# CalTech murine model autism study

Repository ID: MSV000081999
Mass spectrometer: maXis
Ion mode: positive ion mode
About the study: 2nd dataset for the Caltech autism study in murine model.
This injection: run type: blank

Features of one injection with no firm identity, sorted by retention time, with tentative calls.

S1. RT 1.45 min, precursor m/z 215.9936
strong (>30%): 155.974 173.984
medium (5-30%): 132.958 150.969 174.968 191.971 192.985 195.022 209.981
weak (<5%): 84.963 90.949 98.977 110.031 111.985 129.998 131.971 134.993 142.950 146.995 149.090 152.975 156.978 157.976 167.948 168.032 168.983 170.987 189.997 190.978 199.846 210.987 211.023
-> Likely inorganic or metal-containing ion.

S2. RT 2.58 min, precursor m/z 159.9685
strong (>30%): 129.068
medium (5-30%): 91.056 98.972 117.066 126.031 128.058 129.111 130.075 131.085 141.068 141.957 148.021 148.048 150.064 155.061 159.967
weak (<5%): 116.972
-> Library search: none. Formula: undetermined. Precursor loses H2O to 141.957.

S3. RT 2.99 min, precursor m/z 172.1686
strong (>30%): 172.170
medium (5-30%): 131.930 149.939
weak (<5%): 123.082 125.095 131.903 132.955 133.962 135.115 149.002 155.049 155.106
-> Ion formula probably C10H22NO+. A better scan would help confirm this.
